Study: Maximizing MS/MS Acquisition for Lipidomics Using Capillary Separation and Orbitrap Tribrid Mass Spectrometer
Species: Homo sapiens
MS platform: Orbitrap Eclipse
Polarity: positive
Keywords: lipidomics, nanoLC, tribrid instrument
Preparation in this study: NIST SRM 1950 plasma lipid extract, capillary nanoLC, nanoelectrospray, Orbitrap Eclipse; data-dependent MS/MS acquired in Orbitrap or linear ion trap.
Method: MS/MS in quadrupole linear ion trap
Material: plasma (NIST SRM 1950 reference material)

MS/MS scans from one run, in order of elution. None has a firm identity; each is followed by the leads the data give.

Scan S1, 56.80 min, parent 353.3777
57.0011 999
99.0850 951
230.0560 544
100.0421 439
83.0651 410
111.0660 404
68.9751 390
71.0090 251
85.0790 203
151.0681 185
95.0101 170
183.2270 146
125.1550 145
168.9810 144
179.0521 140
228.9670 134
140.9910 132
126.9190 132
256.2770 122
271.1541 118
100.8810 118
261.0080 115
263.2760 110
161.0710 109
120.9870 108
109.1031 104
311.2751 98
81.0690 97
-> No annotation.

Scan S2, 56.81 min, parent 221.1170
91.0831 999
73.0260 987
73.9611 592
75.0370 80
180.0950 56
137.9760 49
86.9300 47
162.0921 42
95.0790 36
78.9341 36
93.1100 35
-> Tentative composition C13H17O3+. This ion alone may not settle the call. Some main peaks are unassigned, so the spectrum may be mixed.

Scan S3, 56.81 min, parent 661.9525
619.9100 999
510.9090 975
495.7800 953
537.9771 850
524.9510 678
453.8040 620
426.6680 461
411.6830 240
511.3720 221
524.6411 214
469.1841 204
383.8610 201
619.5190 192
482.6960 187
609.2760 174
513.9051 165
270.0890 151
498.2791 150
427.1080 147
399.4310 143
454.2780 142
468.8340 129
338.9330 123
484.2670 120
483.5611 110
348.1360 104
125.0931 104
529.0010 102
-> Reads as inorganic or metal-containing ion. (p = 0.65)

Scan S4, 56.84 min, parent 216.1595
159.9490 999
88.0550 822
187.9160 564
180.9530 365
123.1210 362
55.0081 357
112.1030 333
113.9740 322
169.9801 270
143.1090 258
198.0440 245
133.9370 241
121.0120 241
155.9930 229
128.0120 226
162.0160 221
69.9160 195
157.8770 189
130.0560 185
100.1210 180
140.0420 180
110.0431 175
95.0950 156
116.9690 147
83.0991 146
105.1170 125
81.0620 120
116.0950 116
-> Tentative composition C11H22NO3+. Some main peaks are unassigned, so the spectrum may be mixed.

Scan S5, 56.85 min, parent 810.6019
184.0750 999 C12H10NO+
85.9650 111
184.9590 59
498.0201 46
491.1820 42
500.1830 41
432.7180 41
547.5580 40
785.6030 37
356.1200 36
692.1600 36
456.9631 34
-> Ion C46H85NO8P+, likely [M+H]+ of C46H84NO8P; structure open. Class: Glycerophospholipids. (p = 0.88)

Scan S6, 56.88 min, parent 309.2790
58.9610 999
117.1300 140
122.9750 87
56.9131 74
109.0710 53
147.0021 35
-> Tentative composition C20H37O2+. Some main peaks are unassigned, so the spectrum may be mixed.

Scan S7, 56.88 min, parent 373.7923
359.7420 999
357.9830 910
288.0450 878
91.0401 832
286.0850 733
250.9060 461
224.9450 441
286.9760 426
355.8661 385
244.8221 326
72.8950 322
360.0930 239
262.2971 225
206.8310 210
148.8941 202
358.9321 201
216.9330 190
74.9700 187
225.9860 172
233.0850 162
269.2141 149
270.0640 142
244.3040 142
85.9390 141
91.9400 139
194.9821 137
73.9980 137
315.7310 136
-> Reads as inorganic or metal-containing ion. (p = 0.65)

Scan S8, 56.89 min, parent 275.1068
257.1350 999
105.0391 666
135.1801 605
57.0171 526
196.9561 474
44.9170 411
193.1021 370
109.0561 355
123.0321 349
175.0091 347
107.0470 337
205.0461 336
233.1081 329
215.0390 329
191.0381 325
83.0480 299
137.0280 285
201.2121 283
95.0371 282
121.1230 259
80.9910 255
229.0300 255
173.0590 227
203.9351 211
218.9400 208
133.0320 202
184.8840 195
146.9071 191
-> Unassigned.

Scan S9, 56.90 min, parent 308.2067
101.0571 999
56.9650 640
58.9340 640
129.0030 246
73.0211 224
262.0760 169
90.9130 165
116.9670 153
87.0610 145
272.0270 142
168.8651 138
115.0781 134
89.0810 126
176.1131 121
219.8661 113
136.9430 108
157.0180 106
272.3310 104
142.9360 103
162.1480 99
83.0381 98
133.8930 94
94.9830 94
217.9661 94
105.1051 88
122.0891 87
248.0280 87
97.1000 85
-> No annotation.

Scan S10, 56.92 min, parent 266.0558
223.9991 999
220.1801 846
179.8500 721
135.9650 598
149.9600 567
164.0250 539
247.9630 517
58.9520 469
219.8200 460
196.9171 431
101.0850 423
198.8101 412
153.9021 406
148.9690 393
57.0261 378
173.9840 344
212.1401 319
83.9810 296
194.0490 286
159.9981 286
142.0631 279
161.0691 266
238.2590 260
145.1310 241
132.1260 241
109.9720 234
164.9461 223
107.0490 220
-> Not annotated.

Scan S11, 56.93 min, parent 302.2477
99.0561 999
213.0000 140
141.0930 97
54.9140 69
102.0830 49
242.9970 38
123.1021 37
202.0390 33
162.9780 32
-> Tentative composition C20H32NO+. Some main peaks are unassigned, so the spectrum may be mixed.

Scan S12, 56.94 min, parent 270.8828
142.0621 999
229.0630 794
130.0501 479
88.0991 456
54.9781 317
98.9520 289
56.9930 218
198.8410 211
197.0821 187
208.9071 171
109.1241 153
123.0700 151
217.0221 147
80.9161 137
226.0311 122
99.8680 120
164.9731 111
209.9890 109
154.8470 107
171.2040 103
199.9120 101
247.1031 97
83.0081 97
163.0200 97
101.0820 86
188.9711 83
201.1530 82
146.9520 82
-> Unassigned.

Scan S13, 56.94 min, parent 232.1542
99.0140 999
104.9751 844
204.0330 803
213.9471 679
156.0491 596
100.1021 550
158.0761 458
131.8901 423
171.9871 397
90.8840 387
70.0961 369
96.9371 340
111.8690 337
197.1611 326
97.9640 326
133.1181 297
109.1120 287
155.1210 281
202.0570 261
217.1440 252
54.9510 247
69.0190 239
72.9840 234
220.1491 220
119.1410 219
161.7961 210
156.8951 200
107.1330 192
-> Tentative composition C11H22NO4+. Some main peaks are unassigned, so the spectrum may be mixed.

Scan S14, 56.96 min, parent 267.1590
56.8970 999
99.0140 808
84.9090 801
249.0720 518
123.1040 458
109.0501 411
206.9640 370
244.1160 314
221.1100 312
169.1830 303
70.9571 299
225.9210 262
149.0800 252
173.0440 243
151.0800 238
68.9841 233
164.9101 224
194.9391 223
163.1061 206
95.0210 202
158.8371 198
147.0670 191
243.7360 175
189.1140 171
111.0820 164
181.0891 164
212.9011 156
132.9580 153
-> Tentative composition C15H23O4+. Some main peaks are unassigned, so the spectrum may be mixed.

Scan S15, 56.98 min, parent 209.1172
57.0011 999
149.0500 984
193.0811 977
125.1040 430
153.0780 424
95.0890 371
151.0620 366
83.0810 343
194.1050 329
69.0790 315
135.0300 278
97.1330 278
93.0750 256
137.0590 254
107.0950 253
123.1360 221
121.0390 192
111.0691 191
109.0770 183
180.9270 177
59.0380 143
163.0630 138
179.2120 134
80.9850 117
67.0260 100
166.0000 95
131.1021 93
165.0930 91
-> Tentative composition C12H17O3+. This ion alone may not settle the call.

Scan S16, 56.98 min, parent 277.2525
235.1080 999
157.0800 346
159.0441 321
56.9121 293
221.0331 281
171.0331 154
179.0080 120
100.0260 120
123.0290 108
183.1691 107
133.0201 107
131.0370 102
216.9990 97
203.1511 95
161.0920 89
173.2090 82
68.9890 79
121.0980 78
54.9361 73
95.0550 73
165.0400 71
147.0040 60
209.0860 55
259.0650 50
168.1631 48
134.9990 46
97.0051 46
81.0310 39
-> No confident match or formula.

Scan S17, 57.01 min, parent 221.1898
91.0540 999 C7H7+
73.0120 900
94.9830 49
206.9930 44
160.9740 35
137.1010 33
-> Tentative composition C15H25O+. (p = 0.77)

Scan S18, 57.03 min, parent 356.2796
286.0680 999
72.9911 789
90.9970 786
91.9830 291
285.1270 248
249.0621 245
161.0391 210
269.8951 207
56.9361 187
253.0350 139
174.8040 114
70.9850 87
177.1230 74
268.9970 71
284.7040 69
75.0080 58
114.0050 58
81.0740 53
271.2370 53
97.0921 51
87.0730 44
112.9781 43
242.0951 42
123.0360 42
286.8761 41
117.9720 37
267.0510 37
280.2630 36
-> Tentative composition C20H38NO4+. Some main peaks are unassigned, so the spectrum may be mixed.

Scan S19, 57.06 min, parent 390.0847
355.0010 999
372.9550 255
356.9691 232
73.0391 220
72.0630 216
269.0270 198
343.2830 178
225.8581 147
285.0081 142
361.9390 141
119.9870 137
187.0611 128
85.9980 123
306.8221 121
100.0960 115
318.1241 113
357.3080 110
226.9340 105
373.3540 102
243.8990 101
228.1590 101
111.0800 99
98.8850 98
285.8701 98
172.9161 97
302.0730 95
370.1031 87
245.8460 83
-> No confident match or formula.
